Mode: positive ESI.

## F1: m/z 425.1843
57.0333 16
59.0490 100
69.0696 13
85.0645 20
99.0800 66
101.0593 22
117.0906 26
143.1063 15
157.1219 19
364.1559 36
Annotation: Ranked ion formulas (unconfirmed): C27H25N2O3+ 0.72. Top candidate: [M+H]+ of C27H24N2O3. Under C27H25N2O3+: fragments: 143.1063 C8H15O2+, 117.0906 C6H13O2+, 101.0593 C5H9O2+, 99.0800 C6H11O+, 85.0645 C5H9O+, 69.0696 C5H9+, 59.0490 C3H7O+, 57.0333 C3H5O+. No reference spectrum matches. RT 13.7 min.

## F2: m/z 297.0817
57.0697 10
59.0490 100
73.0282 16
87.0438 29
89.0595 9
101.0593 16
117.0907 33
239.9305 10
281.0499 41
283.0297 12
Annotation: By mass alone: 101.0593 C5H9O2+, 89.0595 C4H9O2+, 87.0438 C4H7O2+, 73.0282 C3H5O2+, 59.0490 C3H7O+, 57.0697 C4H9+. Formula: undetermined. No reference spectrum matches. RT 13.7 min.

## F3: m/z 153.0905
43.0177 33 C2H3O+
59.0490 29 C3H7O+ (loss of C6H6O)
93.0695 31 C7H9+ (loss of C2H4O2)
95.0488 38 C6H7O+ (loss of C3H6O)
107.0852 29 C8H11+ (loss of CH2O2)
111.0800 28 C7H11O+ (loss of C2H2O)
111.9679 25
126.0138 55
135.1164 24
153.0906 100 precursor
Annotation: Likely formula C9H12O2 ([M+H]+, ion C9H13O2+). Confidence 0.94. RT 13.7 min.

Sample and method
Species: Archangium primigenium
MS platform: Orbitrap Fusion
Method: Orbitrap Fusion
Dataset: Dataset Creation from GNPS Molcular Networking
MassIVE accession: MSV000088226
